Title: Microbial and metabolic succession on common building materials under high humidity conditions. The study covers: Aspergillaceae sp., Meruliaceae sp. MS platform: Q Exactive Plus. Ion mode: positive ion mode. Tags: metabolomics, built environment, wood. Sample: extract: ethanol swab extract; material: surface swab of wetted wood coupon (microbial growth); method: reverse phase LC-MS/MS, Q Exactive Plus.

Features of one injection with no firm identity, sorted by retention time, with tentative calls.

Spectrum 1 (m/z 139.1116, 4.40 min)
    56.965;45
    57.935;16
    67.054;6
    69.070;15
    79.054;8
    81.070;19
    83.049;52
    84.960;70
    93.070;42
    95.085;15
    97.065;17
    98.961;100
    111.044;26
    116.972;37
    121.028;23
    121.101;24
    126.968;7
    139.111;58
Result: Mass differences fit H2O to 121.101, C3H6 to 97.065, C2H6O to 93.070, C4H8 to 83.049. Assigned ions: 93.070 C7H9+, 83.049 C5H7O+. The ion is C9H15O+. Some main peaks are unassigned, so the spectrum may be mixed.

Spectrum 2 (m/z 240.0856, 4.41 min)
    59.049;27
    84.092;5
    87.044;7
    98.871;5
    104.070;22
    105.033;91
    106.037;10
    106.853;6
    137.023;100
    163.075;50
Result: By mass alone: 104.070 C4H10NO2+, 87.044 C4H7O2+, 59.049 C3H7O+. Candidate ion formulas, none certain: C11H14NO5+, score 0.50. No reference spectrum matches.

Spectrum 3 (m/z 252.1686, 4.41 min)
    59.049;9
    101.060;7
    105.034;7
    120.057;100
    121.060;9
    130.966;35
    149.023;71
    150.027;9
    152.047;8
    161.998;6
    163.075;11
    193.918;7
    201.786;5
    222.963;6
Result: By mass alone: 101.060 C5H9O2+, 59.049 C3H7O+. No formula scored well. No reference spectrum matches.
